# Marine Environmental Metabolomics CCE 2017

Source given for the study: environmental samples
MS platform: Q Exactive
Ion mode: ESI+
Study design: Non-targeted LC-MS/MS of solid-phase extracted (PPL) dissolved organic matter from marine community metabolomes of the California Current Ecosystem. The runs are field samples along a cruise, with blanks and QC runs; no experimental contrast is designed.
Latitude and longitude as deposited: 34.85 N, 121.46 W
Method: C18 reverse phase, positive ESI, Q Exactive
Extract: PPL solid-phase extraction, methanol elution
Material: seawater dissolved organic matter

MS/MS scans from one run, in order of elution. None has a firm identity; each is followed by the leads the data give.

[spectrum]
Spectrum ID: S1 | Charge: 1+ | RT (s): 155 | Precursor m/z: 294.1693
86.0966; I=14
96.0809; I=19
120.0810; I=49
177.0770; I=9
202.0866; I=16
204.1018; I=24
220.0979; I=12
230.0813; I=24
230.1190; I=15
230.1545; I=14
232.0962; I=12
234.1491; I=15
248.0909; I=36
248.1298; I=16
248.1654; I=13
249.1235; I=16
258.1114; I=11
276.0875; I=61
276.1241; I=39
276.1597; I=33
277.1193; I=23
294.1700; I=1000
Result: By mass alone: 120.0810 C8H10N+, 96.0809 C6H10N+, 86.0966 C5H12N+. Formula: undetermined. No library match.

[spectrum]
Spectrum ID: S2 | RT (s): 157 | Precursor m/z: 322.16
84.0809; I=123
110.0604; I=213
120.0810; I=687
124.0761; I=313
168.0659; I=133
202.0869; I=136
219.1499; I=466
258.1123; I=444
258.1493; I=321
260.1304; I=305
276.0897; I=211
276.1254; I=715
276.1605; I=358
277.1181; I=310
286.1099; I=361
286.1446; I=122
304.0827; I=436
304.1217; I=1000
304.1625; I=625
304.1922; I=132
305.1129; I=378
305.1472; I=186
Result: By mass alone: 124.0761 C7H10NO+, 120.0810 C8H10N+, 110.0604 C6H8NO+, 84.0809 C5H10N+. Formula: undetermined. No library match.

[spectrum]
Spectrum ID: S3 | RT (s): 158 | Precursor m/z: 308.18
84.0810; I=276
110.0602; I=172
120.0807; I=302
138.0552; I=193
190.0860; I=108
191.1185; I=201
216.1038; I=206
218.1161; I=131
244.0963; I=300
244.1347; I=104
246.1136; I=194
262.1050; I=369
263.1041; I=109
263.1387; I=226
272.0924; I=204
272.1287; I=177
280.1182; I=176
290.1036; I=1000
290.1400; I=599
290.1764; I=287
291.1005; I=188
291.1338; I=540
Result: By mass alone: 120.0807 C8H10N+, 110.0602 C6H8NO+, 84.0810 C5H10N+. Formula: undetermined. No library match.

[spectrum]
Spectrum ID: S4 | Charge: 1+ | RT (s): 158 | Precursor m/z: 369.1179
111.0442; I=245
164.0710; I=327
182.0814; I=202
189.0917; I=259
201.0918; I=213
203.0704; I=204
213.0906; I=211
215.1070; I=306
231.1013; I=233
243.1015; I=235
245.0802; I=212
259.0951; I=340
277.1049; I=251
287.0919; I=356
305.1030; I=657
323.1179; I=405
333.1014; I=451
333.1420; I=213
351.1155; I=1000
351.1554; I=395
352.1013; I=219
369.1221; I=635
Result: By mass alone: 111.0442 C6H7O2+. Formula: undetermined. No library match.

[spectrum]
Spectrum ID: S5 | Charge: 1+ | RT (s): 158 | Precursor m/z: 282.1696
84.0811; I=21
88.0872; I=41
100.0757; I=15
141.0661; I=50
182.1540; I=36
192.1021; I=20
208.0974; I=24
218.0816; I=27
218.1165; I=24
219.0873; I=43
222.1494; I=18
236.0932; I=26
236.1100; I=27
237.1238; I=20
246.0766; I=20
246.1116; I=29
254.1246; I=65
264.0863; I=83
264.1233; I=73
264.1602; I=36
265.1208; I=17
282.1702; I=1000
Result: By mass alone: 88.0872 C3H10N3+, 84.0811 C5H10N+. Formula: undetermined. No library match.

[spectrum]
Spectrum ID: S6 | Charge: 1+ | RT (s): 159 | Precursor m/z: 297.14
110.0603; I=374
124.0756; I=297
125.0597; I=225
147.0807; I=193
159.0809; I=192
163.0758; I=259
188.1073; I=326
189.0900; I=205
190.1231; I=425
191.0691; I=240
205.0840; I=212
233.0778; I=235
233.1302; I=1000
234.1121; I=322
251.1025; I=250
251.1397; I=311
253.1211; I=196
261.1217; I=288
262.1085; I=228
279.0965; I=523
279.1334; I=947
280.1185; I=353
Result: Probably not a sample metabolite as such: calcium adduct ion, CaC9H27N3O3S+. Estimated probability 0.52.

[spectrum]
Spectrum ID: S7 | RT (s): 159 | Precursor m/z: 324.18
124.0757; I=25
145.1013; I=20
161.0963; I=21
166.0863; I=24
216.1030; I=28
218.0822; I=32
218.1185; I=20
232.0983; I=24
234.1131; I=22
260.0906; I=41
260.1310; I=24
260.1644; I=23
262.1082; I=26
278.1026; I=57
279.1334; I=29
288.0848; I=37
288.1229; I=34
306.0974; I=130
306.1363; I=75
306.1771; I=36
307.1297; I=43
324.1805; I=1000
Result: Formula: undetermined. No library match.

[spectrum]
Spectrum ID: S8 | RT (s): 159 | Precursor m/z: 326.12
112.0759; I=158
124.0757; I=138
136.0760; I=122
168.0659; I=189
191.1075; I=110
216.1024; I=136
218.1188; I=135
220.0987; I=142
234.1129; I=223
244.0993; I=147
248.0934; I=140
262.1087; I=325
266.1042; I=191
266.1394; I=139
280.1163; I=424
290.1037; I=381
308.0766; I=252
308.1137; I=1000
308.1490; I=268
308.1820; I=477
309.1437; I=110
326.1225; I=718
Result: By mass alone: 168.0659 C8H10NO3+, 136.0760 C8H10NO+, 112.0759 C6H10NO+. Formula: undetermined. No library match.

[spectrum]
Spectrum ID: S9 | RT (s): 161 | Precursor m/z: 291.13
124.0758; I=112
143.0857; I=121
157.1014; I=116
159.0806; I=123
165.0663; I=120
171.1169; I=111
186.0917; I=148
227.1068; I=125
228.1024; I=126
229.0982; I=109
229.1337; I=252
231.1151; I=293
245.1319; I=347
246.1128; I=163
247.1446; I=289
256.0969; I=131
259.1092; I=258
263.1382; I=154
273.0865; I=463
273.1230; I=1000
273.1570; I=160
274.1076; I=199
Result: By mass alone: 124.0758 C7H10NO+. Formula: undetermined. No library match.

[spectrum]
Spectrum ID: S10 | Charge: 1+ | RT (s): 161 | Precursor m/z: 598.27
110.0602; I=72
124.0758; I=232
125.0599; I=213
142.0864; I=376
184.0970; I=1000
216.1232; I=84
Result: By mass alone: 142.0864 C7H12NO2+, 125.0599 C7H9O2+, 124.0758 C7H10NO+, 110.0602 C6H8NO+. Formula: undetermined. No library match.

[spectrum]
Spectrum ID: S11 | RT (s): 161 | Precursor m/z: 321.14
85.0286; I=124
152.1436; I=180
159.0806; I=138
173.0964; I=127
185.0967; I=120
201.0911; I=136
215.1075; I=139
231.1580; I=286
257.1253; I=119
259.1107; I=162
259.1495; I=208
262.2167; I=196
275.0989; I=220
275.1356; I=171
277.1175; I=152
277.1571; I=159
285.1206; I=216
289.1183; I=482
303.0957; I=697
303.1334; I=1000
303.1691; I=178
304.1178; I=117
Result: Probably not a sample metabolite as such: calcium adduct ion, CaC11H27N3O3S+. Estimated probability 0.54.

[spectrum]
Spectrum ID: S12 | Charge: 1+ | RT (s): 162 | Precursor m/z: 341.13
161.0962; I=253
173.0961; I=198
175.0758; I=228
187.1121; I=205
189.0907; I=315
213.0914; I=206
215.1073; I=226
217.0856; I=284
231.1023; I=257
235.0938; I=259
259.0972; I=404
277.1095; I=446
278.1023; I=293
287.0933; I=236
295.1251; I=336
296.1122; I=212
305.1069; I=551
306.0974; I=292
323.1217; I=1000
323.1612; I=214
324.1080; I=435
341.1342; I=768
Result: Formula: undetermined. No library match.

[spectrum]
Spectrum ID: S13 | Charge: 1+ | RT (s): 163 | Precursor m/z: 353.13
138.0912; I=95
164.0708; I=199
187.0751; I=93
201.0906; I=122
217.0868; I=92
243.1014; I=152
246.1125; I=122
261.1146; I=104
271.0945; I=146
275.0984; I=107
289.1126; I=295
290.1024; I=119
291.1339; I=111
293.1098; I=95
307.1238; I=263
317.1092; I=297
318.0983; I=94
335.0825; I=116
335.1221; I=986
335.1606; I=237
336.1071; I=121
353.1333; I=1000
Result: Reads as metal adduct ion. Estimated probability 0.63.

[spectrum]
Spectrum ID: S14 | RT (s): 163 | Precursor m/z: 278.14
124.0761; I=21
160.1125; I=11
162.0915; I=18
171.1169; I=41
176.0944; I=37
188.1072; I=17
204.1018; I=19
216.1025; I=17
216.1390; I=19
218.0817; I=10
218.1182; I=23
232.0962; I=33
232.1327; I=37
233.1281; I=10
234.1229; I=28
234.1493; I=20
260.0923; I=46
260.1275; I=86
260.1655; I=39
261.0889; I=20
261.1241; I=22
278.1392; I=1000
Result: By mass alone: 171.1169 C13H15+, 160.1125 C11H14N+, 124.0761 C7H10NO+. Formula: undetermined. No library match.

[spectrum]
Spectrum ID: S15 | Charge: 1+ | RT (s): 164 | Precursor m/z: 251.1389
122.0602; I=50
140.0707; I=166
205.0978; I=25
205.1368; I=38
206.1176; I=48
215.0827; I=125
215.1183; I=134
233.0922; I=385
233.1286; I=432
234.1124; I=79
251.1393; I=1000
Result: By mass alone: 122.0602 C7H8NO+. Formula: undetermined. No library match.

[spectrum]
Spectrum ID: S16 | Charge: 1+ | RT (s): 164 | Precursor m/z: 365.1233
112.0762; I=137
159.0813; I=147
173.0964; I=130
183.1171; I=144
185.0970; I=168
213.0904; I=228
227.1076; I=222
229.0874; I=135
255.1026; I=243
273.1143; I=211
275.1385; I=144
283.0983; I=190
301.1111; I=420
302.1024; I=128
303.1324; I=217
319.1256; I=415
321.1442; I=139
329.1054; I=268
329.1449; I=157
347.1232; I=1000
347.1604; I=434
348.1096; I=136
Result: By mass alone: 112.0762 C6H10NO+. Formula: undetermined. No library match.

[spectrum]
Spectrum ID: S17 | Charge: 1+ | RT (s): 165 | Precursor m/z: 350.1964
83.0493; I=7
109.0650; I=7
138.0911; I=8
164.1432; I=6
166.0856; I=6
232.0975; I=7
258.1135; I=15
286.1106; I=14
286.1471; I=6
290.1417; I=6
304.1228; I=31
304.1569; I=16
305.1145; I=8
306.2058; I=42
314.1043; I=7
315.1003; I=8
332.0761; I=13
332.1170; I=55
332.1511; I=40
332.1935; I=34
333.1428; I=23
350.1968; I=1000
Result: Reads as metal adduct ion. Estimated probability 0.53.

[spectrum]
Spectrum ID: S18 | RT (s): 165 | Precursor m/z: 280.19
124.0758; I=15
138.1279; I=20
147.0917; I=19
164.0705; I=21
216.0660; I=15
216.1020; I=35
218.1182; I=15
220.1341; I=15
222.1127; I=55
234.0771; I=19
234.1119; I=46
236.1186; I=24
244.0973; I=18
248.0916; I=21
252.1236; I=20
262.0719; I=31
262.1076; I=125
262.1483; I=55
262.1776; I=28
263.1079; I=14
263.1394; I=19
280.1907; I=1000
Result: By mass alone: 138.1279 C9H16N+, 124.0758 C7H10NO+. Formula: undetermined. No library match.

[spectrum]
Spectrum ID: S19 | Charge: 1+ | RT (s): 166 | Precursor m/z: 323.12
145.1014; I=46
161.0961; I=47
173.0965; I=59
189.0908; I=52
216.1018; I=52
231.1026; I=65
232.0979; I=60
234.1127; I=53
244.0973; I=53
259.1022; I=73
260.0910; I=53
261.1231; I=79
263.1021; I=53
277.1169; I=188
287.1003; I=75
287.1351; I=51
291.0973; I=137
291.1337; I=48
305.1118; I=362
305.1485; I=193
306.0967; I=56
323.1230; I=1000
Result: Formula: undetermined. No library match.

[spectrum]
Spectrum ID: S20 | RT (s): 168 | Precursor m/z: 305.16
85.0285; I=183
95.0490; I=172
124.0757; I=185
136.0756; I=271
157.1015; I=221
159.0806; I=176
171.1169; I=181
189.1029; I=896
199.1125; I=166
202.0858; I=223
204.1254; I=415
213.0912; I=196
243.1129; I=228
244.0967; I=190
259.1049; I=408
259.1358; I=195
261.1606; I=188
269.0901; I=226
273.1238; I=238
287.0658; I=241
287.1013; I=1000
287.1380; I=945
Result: By mass alone: 85.0285 C4H5O2+. Formula: undetermined. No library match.

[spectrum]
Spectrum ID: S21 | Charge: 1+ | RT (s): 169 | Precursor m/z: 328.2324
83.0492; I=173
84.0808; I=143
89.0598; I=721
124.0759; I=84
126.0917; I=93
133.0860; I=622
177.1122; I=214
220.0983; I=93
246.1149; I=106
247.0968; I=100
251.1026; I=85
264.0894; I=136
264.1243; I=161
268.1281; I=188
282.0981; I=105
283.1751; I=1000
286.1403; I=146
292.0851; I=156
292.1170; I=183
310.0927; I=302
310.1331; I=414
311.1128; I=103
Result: By mass alone: 126.0917 C7H12NO+, 124.0759 C7H10NO+, 89.0598 C4H9O2+, 84.0808 C5H10N+. Formula: undetermined. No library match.

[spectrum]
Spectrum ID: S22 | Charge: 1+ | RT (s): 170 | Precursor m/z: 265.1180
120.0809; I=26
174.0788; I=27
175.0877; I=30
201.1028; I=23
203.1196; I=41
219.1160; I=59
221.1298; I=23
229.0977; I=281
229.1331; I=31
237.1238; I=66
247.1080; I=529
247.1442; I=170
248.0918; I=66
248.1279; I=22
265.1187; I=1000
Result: Formula: undetermined. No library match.
